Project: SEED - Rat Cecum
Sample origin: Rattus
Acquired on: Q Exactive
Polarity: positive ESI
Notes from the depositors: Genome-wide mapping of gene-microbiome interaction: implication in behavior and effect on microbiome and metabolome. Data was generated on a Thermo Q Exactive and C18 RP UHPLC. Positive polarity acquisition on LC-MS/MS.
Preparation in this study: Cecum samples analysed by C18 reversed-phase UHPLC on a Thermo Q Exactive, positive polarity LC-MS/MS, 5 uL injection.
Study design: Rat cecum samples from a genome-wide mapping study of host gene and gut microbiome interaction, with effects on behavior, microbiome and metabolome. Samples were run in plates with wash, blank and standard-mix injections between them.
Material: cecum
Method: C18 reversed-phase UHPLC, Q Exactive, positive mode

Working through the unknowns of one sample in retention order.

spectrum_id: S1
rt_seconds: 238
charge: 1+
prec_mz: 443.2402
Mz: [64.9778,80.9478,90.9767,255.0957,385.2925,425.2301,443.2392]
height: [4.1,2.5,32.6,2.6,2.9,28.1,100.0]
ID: Ion formula C24H36NaO6+; adduct and structure open. A better scan would help confirm this.

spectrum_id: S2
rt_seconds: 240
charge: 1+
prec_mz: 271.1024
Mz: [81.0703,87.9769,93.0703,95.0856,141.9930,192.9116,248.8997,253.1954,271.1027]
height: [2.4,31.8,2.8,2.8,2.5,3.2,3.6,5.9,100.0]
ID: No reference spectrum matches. No confident formula.

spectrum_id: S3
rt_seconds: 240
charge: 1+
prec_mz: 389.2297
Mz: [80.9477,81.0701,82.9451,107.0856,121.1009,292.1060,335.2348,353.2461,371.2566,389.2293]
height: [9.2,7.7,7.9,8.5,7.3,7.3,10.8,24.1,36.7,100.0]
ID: Ion formula probably C21H34NaO5+. A better scan would help confirm this.

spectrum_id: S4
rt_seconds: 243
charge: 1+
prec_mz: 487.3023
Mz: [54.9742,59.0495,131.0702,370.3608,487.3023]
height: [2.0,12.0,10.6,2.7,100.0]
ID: C27H44NaO6+; most likely C27H44O6 as [M+Na]+. No structure assigned. A better scan would help confirm this. Confidence 0.71.
Ranked candidates for C27H44O6 [M+Na]+: Ecdysone, CC(C(O)CCC(C)(C)O)C1CCC2(O)C3=CC(=O)C4CC(O)C(O)CC4(C)C3CCC12C, p=0.23 | Ponasterone A, CC(C)CCC(O)C(C)(O)C1CCC2(O)C3=CC(=O)C4CC(O)C(O)CC4(C)C3CCC12C, p=0.07 | something else, p=0.70
Assigned peaks: m/z 487.3023 precursor | m/z 131.0702 C6H11O3+ | m/z 59.0495 C3H7O+

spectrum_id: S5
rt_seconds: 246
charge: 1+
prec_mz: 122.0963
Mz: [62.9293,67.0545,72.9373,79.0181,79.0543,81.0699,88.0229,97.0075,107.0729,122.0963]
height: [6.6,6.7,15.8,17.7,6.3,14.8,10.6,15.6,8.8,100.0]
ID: Ion formula C8H12N+; adduct and structure open. A better scan would help confirm this.

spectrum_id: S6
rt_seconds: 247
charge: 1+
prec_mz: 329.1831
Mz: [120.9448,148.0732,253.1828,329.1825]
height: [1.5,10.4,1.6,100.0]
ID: C17H26N2NaO3+; most likely C17H26N2O3 as [M+Na]+. No structure assigned. Confidence 0.76.
Ranked candidates for C17H26N2O3 [M+Na]+: 8-[[4-(dimethylamino)benzoyl]amino]octanoic acid, CN(C)c1ccc(C(=O)NCCCCCCCC(=O)O)cc1, p=0.33 | something else, p=0.67
Assigned peaks: m/z 329.1825 precursor | m/z 148.0732 C7H11NNaO+ loss of C10H15NO2

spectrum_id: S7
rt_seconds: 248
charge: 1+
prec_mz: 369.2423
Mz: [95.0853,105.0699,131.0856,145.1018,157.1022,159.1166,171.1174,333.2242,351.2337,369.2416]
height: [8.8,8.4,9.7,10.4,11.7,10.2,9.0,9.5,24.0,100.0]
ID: Ion formula probably C24H33O3+. Confidence 0.76.
Assigned peaks: m/z 369.2416 precursor | m/z 171.1174 C13H15+ loss of C11H18O3 | m/z 159.1166 C12H15+ | m/z 145.1018 C11H13+ | m/z 131.0856 C10H11+ | m/z 105.0699 C8H9+ | m/z 95.0853 C7H11+

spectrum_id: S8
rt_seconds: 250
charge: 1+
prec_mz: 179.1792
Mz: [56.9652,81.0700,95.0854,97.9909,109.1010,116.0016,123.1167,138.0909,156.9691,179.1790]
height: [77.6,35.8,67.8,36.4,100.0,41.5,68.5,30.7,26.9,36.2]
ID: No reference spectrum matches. No confident formula. Precursor loses C4H8 to 123.1167. Small ions: 123.1167 C9H15+, 109.1010 C8H13+, 95.0854 C7H11+, 81.0700 C6H9+.

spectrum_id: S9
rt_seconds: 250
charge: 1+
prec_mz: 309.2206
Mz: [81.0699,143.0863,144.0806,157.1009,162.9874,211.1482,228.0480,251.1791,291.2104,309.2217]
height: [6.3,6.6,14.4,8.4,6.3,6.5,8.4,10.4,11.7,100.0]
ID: Ion formula C22H29O+; adduct and structure open. Another ion of the same compound would help confirm this. Confidence 0.91.
Assigned peaks: m/z 309.2217 precursor | m/z 291.2104 C22H27+ loss of H2O | m/z 251.1791 C19H23+ loss of C3H6O | m/z 211.1482 C16H19+ loss of C6H10O | m/z 157.1009 C12H13+ loss of C10H16O | m/z 143.0863 C11H11+ loss of C11H18O | m/z 81.0699 C6H9+

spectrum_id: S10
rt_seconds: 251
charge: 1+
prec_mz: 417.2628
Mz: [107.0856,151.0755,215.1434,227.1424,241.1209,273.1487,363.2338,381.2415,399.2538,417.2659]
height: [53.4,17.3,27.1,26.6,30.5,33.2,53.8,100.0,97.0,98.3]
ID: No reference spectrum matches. No confident formula. Precursor loses 2 H2O to 381.2415. Small ions: 151.0755 C9H11O2+, 107.0856 C8H11+.

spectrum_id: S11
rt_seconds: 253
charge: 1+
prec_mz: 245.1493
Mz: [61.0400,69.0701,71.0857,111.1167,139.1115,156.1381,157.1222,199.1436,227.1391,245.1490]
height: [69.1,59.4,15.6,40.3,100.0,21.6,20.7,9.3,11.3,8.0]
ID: [M+H]+ of C11H20N2O4; best candidate, uncertain: 2-(carbamoylcarbamoyl)-2-ethyl-3-methylhexanoic acid, CCCC(C)C(CC)(C(=O)O)C(=O)NC(N)=O. Likely class: Carboxylic acids and derivatives. Confidence 0.67.
Ranked candidates for C11H20N2O4 [M+H]+: 2-(carbamoylcarbamoyl)-2-ethyl-3-methylhexanoic acid, CCCC(C)C(CC)(C(=O)O)C(=O)NC(N)=O, p=0.67 | something else, p=0.33
Assigned peaks: m/z 245.1490 precursor | m/z 227.1391 C11H19N2O3+ loss of H2O | m/z 199.1436 C10H19N2O2+ loss of CH2O2 | m/z 157.1222 C9H17O2+ loss of C2H4N2O2 | m/z 156.1381 C9H18NO+ loss of C2H3NO3 | m/z 139.1115 C9H15O+ loss of C2H6N2O3 | m/z 111.1167 C8H15+ loss of C3H6N2O4 | m/z 71.0857 C5H11+ loss of C6H10N2O4 | m/z 69.0701 C5H9+ loss of C6H12N2O4

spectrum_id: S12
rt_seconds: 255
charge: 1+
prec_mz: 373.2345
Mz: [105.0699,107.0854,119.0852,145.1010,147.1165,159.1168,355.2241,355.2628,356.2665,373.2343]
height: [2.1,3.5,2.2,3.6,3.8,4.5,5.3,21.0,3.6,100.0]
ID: Ion formula probably C21H34NaO4+. Confidence 0.50.
Ranked candidates for C21H34O4 [M+Na]+: Tetrahydrocorticosterone, CC12CC(O)C3C(CCC4CC(O)CCC43C)C1CCC2C(=O)CO, p=0.38 | something else, p=0.62
Assigned peaks: m/z 373.2343 precursor | m/z 355.2241 C21H32NaO3+ loss of H2O | m/z 159.1168 C12H15+ | m/z 147.1165 C11H15+ | m/z 145.1010 C11H13+ | m/z 119.0852 C9H11+ | m/z 107.0854 C8H11+ | m/z 105.0699 C8H9+

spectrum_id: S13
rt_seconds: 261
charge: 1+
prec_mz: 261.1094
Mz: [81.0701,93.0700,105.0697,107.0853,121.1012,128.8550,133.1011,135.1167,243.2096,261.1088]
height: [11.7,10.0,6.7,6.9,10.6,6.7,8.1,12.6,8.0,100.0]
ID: C13H18NaO4+; most likely C13H18O4 as [M+Na]+. No structure assigned. A better scan would help confirm this. Confidence 0.71.
Assigned peaks: m/z 261.1088 precursor | m/z 135.1167 C10H15+ loss of C3H3NaO4 | m/z 133.1011 C10H13+ loss of C3H5NaO4 | m/z 121.1012 C9H13+ loss of C4H5NaO4 | m/z 107.0853 C8H11+ loss of C5H7NaO4 | m/z 105.0697 C8H9+ loss of C5H9NaO4 | m/z 93.0700 C7H9+ loss of C6H9NaO4 | m/z 81.0701 C6H9+ loss of C7H9NaO4

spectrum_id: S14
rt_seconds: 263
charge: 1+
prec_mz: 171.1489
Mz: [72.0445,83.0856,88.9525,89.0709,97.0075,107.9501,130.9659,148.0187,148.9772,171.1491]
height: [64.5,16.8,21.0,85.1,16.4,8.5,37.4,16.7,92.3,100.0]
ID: Ion formula probably C9H19N2O+.

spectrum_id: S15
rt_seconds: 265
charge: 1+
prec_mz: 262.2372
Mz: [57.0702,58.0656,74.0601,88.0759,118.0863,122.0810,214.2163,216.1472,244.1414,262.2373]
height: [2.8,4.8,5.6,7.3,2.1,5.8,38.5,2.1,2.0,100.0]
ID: [M+H]+ of C14H31NO3; a weak lead is N,N-bis(2-hydroxyethyl)decan-1-amine oxide, CCCCCCCCCC[N+]([O-])(CCO)CCO or something close to it. Confidence 0.63.
Ranked candidates for C14H31NO3 [M+H]+: N,N-bis(2-hydroxyethyl)decan-1-amine oxide, CCCCCCCCCC[N+]([O-])(CCO)CCO, p=0.63 | something else, p=0.37
Assigned peaks: m/z 262.2373 precursor | m/z 214.2163 C13H28NO+ loss of CH4O2 | m/z 122.0810 C4H12NO3+ loss of C10H20 | m/z 118.0863 C5H12NO2+ loss of C9H20O | m/z 88.0759 C4H10NO+ loss of C10H22O2 | m/z 74.0601 C3H8NO+ loss of C11H24O2 | m/z 58.0656 C3H8N+ | m/z 57.0702 C4H9+

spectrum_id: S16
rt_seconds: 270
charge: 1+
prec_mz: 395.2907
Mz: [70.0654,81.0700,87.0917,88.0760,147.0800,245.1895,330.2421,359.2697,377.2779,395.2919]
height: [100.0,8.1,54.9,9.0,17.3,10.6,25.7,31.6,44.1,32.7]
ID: C22H39N2O4+; most likely C22H38N2O4 as [M+H]+. No structure assigned. Confidence 0.82.
Assigned peaks: m/z 395.2919 precursor | m/z 359.2697 C22H35N2O2+ loss of 2 H2O | m/z 330.2421 C21H32NO2+ loss of CH7NO2 | m/z 245.1895 C17H25O+ loss of C5H14N2O3 | m/z 147.0800 C10H11O+ | m/z 88.0760 C4H10NO+ | m/z 87.0917 C4H11N2+ | m/z 81.0700 C6H9+ | m/z 70.0654 C4H8N+

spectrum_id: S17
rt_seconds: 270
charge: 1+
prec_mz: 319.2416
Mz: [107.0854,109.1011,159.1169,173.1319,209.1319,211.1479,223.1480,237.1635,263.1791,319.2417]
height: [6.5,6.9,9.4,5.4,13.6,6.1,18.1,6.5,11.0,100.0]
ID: Ion formula probably C24H31+. Confidence 0.77.
Assigned peaks: m/z 319.2417 precursor | m/z 263.1791 C20H23+ loss of C4H8 | m/z 237.1635 C18H21+ loss of C6H10 | m/z 223.1480 C17H19+ loss of C7H12 | m/z 211.1479 C16H19+ loss of C8H12 | m/z 209.1319 C16H17+ loss of C8H14 | m/z 173.1319 C13H17+ loss of C11H14 | m/z 159.1169 C12H15+ loss of C12H16 | m/z 109.1011 C8H13+ | m/z 107.0854 C8H11+

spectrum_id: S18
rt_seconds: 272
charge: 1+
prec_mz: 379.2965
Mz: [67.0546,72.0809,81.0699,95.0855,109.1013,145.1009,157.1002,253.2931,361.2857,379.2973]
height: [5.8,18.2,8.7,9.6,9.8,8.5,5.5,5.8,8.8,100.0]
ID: Ion formula probably C22H39N2O3+. Confidence 0.67.
Assigned peaks: m/z 379.2973 precursor | m/z 361.2857 C22H37N2O2+ loss of H2O | m/z 157.1002 C12H13+ | m/z 145.1009 C11H13+ | m/z 109.1013 C8H13+ | m/z 95.0855 C7H11+ | m/z 81.0699 C6H9+ | m/z 72.0809 C4H10N+ | m/z 67.0546 C5H7+

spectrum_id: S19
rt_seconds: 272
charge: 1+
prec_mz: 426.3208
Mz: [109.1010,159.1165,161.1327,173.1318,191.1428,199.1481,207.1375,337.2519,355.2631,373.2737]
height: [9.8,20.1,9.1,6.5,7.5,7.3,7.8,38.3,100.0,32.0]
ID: Likely Muricholic acid, CC(CCC(=O)O)C1CCC2C3C(O)C(O)C4CC(O)CCC4(C)C3CCC12C (C24H40O5, [M+NH4]+). Confidence 0.70.
Ranked candidates for C24H40O5 [M+NH4]+: Muricholic acid, CC(CCC(=O)O)C1CCC2C3C(O)C(O)C4CC(O)CCC4(C)C3CCC12C, p=0.70 | CC(CCC(=O)O)C1CCC2C3C(O)CC4CC(O)CCC4(C)C3C(O)CC12C, p=0.05 | something else, p=0.25
Assigned peaks: m/z 373.2737 C24H37O3+ loss of 2 H2O + NH3 | m/z 355.2631 C24H35O2+ loss of H9NO3 | m/z 337.2519 C24H33O+ loss of H11NO4 | m/z 207.1375 C13H19O2+ | m/z 199.1481 C15H19+ | m/z 191.1428 C13H19O+ | m/z 173.1318 C13H17+ | m/z 161.1327 C12H17+ | m/z 159.1165 C12H15+ | m/z 109.1010 C8H13+

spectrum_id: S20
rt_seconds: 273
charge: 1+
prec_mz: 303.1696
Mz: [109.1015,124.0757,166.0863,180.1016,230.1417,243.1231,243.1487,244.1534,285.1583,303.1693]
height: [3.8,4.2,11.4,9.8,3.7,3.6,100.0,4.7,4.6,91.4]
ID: [M+H]+ of C17H22N2O3; a weak lead is CCC1=C(C)C(=O)NC1=Cc1[nH]c(C)c(CCC(=O)O)c1C or something close to it. Likely class: Tetrapyrroles and derivatives. Confidence 0.51.
Ranked candidates for C17H22N2O3 [M+H]+: CCC1=C(C)C(=O)NC1=Cc1[nH]c(C)c(CCC(=O)O)c1C, p=0.29 | CCC1=C(CC)C(=Cc2[nH]cc(CCC(=O)O)c2C)NC1=O, p=0.05 | CCC1=C(C)C(=O)NC1=Cc1cc(C)c(CCCC(=O)O)[nH]1, p=0.04 | something else, p=0.62
Assigned peaks: m/z 303.1693 precursor | m/z 243.1487 C15H19N2O+ loss of C2H4O2 | m/z 180.1016 C10H14NO2+ loss of C7H9NO | m/z 166.0863 C9H12NO2+ loss of C8H11NO | m/z 124.0757 C7H10NO+ loss of C10H13NO2

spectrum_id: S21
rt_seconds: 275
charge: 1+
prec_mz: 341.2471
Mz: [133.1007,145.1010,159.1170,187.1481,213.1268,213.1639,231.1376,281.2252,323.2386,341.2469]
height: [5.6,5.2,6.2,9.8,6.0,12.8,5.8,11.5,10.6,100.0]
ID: C23H33O2+; most likely C23H36O4 as [M+H-2H2O]+. No structure assigned. Likely class: Steroids and steroid derivatives. Confidence 0.82.
Ranked candidates for C23H36O4 [M+H-2H2O]+: Nor-3k, 7a-COOH, CC(CC(=O)O)C1CCC2C3C(O)CC4CC(=O)CCC4(C)C3CCC12C, p=0.30 | CC(CC(=O)O)C1CCC2=C3CCC4CC(O)CCC4(C)C3CC(O)C21C (in silico), p=0.04 | something else, p=0.66
Assigned peaks: m/z 341.2469 precursor | m/z 281.2252 C21H29+ loss of C2H4O2 | m/z 231.1376 C15H19O2+ loss of C8H14 | m/z 213.1639 C16H21+ loss of C7H12O2 | m/z 213.1268 C15H17O+ loss of C8H16O | m/z 187.1481 C14H19+ loss of C9H14O2 | m/z 159.1170 C12H15+ loss of C11H18O2 | m/z 145.1010 C11H13+ loss of C12H20O2 | m/z 133.1007 C10H13+

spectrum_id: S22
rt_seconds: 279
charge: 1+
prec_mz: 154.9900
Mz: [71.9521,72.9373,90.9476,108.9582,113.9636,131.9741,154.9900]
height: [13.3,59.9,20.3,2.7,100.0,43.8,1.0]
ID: Likely inorganic or metal-containing ion. Confidence 0.80.

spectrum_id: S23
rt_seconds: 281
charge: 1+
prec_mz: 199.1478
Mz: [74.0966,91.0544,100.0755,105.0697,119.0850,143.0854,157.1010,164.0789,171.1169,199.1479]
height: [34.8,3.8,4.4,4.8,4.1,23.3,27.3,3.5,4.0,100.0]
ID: Ion formula C15H19+; adduct and structure open. Possibly formed in the source. Confidence 1.00.
Assigned peaks: m/z 199.1479 precursor | m/z 171.1169 C13H15+ loss of C2H4 | m/z 157.1010 C12H13+ loss of C3H6 | m/z 143.0854 C11H11+ loss of C4H8 | m/z 119.0850 C9H11+ loss of C6H8 | m/z 105.0697 C8H9+ loss of C7H10 | m/z 91.0544 C7H7+ loss of C8H12

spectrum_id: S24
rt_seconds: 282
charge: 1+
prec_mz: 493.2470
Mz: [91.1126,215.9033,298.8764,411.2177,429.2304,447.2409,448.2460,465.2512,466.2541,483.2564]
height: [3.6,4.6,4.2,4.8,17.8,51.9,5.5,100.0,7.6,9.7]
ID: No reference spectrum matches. No confident formula. Precursor loses CO to 465.2512, CH2O2 to 447.2409, CH2O2 + H2O to 429.2304.

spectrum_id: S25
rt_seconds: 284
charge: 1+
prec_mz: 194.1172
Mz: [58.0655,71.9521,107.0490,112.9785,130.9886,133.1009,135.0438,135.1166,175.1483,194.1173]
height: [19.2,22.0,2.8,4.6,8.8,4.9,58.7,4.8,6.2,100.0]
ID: C11H16NO2+; most likely C11H16NO2 as [M]+. No structure assigned. Confidence 0.79.
Ranked candidates for C11H16NO2 [M]+: (4-carboxyphenyl)methyl-trimethylazanium, C[N+](C)(C)Cc1ccc(C(=O)O)cc1, p=0.48 | (3-carboxyphenyl)methyl-trimethylazanium, C[N+](C)(C)Cc1cccc(C(=O)O)c1, p=0.03 | something else, p=0.49
Assigned peaks: m/z 194.1173 precursor | m/z 135.1166 C10H15+ loss of CHNO2 | m/z 135.0438 C8H7O2+ loss of C3H9N | m/z 133.1009 C10H13+ loss of CH3NO2 | m/z 107.0490 C7H7O+ loss of C4H9NO | m/z 58.0655 C3H8N+ loss of C8H8O2

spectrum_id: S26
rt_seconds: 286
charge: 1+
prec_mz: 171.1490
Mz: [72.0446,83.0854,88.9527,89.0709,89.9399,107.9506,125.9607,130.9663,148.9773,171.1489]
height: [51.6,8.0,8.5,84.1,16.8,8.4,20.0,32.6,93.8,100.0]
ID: Ion formula probably C9H19N2O+.

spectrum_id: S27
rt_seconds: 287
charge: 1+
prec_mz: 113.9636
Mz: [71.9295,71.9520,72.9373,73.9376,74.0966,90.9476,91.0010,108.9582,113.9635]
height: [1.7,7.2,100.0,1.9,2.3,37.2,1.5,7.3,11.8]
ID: Probably not a sample metabolite as such: iron adduct ion, FeC2H4NO+. Confidence 0.97.

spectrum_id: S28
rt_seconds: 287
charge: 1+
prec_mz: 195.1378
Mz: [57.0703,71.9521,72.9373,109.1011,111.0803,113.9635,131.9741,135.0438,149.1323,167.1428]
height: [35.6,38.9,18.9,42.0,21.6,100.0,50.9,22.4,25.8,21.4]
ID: C12H19O2+; most likely C12H18O2 as [M+H]+. No structure assigned. Much of the strong signal is not assigned to this ion.

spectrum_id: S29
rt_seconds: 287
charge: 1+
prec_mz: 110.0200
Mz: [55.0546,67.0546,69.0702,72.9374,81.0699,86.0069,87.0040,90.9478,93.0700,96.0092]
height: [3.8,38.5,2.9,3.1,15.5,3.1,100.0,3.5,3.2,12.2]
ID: Probably not a sample metabolite as such: magnesium adduct ion, MgC2H4N3O+. A better scan would help confirm this. Confidence 0.90.

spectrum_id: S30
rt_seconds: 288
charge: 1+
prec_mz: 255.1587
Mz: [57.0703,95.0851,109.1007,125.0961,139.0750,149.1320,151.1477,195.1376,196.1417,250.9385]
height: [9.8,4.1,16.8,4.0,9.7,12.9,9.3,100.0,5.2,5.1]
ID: C14H23O4+; most likely C14H22O4 as [M+H]+. No structure assigned. Confidence 0.90.
Assigned peaks: m/z 195.1376 C12H19O2+ loss of C2H4O2 | m/z 151.1477 C11H19+ loss of C3H4O4 | m/z 149.1320 C11H17+ loss of C3H6O4 | m/z 139.0750 C8H11O2+ loss of C6H12O2 | m/z 109.1007 C8H13+ loss of C6H10O4 | m/z 95.0851 C7H11+ loss of C7H12O4 | m/z 57.0703 C4H9+ loss of C10H14O4

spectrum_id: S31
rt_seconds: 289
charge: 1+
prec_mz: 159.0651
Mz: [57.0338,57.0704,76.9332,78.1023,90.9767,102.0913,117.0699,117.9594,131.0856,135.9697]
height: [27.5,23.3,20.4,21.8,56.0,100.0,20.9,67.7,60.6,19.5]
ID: Likely inorganic or metal-containing ion. A better scan would help confirm this. Confidence 0.78.

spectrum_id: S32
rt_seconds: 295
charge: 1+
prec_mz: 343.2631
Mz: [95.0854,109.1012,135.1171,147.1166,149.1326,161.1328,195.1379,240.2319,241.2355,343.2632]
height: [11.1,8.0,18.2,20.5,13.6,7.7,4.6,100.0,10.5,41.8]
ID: Ion formula probably C23H35O2+. Another ion of the same compound would help confirm this. Much of the strong signal is not assigned to this ion.

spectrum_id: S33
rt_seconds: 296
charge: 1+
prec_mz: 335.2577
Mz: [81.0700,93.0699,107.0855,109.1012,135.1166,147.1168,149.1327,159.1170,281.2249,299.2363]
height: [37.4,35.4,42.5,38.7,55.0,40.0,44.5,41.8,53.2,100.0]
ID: [M+H]+ of C21H34O3; a weak lead is 11-Keto-pregnanediol, CC(O)C1CCC2C3CCC4CC(O)CCC4(C)C3C(=O)CC12C or something close to it. Likely class: Steroids and steroid derivatives. Confidence 0.64.
Ranked candidates for C21H34O3 [M+H]+: 11-Keto-pregnanediol, CC(O)C1CCC2C3CCC4CC(O)CCC4(C)C3C(=O)CC12C, p=0.11 | something else, p=0.89
Assigned peaks: m/z 299.2363 C21H31O+ loss of 2 H2O | m/z 159.1170 C12H15+ loss of C9H20O3 | m/z 149.1327 C11H17+ loss of C10H18O3 | m/z 147.1168 C11H15+ loss of C10H20O3 | m/z 135.1166 C10H15+ | m/z 109.1012 C8H13+ | m/z 107.0855 C8H11+ | m/z 93.0699 C7H9+ | m/z 81.0700 C6H9+

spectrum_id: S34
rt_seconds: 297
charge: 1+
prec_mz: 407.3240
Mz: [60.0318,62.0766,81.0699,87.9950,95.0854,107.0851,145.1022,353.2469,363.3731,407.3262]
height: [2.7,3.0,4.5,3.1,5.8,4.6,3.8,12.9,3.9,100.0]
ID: Ion formula C22H44N2NaO3+; adduct and structure open. Another ion of the same compound would help confirm this.
